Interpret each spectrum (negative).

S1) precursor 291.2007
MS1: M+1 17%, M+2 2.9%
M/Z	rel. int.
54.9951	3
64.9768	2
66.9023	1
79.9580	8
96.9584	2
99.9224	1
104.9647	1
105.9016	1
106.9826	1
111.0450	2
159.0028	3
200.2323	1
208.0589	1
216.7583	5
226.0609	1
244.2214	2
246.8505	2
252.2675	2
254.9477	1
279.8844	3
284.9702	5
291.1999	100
Tentative composition C15H31O3S-. RT = 738 s Energy setting: 15.

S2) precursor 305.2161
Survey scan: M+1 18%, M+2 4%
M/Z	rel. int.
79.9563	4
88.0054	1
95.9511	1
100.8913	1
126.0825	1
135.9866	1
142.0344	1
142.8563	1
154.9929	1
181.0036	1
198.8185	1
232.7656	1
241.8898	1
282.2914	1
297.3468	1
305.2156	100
Tentative composition C16H33O3S-. RT = 717 s Energy setting: 15.

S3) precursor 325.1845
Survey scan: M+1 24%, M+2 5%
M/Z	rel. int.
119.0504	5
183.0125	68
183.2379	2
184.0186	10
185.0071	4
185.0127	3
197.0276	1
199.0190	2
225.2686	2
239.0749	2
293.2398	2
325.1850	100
C18H29O3S-; most likely C18H30O3S as [M-H]-. No structure assigned. A better scan would help confirm this. RT = 711 s Energy setting: 15.
Possible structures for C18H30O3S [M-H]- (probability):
0.10 Dodecylbenzenesulfonic acid, CCCCCCCCCCCCc1ccc(S(=O)(=O)O)cc1
0.04 4-dodecan-3-ylbenzenesulfonic acid, CCCCCCCCCC(CC)c1ccc(S(=O)(=O)O)cc1
0.86 not listed
Fragment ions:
m/z 119.0504 C8H7O-
m/z 183.0125 C8H7O3S-
m/z 325.1850 C18H29O3S- precursor

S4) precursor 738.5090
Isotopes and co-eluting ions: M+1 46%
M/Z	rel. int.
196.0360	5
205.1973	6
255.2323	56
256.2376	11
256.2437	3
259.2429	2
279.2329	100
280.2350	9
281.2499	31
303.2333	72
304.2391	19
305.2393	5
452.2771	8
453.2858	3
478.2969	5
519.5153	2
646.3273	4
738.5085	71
Tentative composition C41H73NO8P-. The call may need more than this one scan. RT = 706 s Energy setting: 15.
Fragment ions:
m/z 205.1973 C15H25-
m/z 255.2323 C16H31O2-
m/z 279.2329 C18H31O2-
m/z 303.2333 C20H31O2-
m/z 738.5085 C41H73NO8P- precursor

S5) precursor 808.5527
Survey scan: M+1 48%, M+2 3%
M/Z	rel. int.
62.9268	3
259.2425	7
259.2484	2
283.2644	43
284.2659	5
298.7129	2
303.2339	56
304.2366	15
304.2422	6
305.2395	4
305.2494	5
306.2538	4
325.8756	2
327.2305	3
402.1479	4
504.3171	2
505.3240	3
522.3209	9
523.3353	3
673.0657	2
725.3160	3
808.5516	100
C45H79NO9P-; most likely C45H80NO9P as [M-H]-. No structure assigned. RT = 739 s Energy setting: 15.
Possible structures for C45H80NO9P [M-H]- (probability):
0.15 CCCCCCC=CCC=CCC=CCC=CCCC(=O)OC(COC(=O)CCCCCCCCCCCCCCCCC)COP(=O)(O)OCC(N)C(C)=O
0.05 CCC=CCC=CCC=CCC=CCCCCCCC(=O)OCC(COP(=O)(O)OCCNC(=O)CCCCC)OC(=O)CCCCCCCCCCCCC
0.05 CCCCCC=CCC=CCC=CCC=CCCCC(=O)OC(COC(=O)CCCCCCCCCCCCCCCCC)COP(=O)(O)OCCNC(C)=O (in silico)
0.03 CCCCCC=CCC=CCC=CCC=CCCCC(=O)OCC(COP(=O)(O)OCCNC(=O)CCCCCCCCCCCCCCCCC)OC(C)=O
0.72 not listed
Fragment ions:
m/z 259.2425 C19H31-
m/z 283.2644 C18H35O2-
m/z 303.2339 C20H31O2-
m/z 305.2494 C20H33O2-
m/z 327.2305 C15H36O5P-
m/z 402.1479 C21H25NO5P-
m/z 522.3209 C25H49NO8P-
m/z 808.5516 C45H79NO9P- precursor

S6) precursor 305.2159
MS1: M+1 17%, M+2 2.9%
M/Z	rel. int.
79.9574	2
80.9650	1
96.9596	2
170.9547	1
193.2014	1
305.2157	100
Tentatively 1-Hexadecanesulfonic acid, CCCCCCCCCCCCCCCCS(=O)(=O)O or a related isomer (C16H34O3S, [M-H]-). RT = 733 s Energy setting: 15.

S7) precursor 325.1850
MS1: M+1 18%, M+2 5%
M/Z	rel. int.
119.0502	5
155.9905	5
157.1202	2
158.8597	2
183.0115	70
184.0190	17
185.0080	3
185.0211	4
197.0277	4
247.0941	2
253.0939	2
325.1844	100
C18H29O3S-; most likely C18H30O3S as [M-H]-. No structure assigned. A better scan would help confirm this. RT = 719 s Energy setting: 15.
Possible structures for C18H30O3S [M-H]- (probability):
0.23 Dodecylbenzenesulfonic acid, CCCCCCCCCCCCc1ccc(S(=O)(=O)O)cc1
0.04 4-dodecan-3-ylbenzenesulfonic acid, CCCCCCCCCC(CC)c1ccc(S(=O)(=O)O)cc1
0.04 2-dodecylbenzenesulfonic acid, CCCCCCCCCCCCc1ccccc1S(=O)(=O)O
0.69 not listed
Fragment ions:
m/z 119.0502 C8H7O-
m/z 183.0115 C8H7O3S-
m/z 197.0277 C9H9O3S-
m/z 325.1844 C18H29O3S- precursor

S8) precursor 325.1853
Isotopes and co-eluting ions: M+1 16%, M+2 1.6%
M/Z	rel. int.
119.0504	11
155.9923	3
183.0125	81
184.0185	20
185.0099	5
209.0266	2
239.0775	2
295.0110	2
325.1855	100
Tentatively 4-dodecan-6-ylbenzenesulfonic acid, CCCCCCC(CCCCC)c1ccc(S(=O)(=O)O)cc1 or a related isomer (C18H30O3S, [M-H]-). A better scan would help confirm this. RT = 728 s Energy setting: 15.
Possible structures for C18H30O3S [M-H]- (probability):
0.30 4-dodecan-3-ylbenzenesulfonic acid, CCCCCCCCCC(CC)c1ccc(S(=O)(=O)O)cc1
0.08 4-dodecan-2-ylbenzenesulfonic acid, CCCCCCCCCCC(C)c1ccc(S(=O)(=O)O)cc1
0.03 4-dodecan-6-ylbenzenesulfonic acid, CCCCCCC(CCCCC)c1ccc(S(=O)(=O)O)cc1
0.03 4-(4,6,8-trimethylnonan-3-yl)benzenesulfonic acid, CCC(c1ccc(S(=O)(=O)O)cc1)C(C)CC(C)CC(C)C
0.56 not listed
Fragment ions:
m/z 119.0504 C8H7O-
m/z 183.0125 C8H7O3S-
m/z 325.1855 C18H29O3S- precursor

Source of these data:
Instrument: Waters SYNAPT G2-S
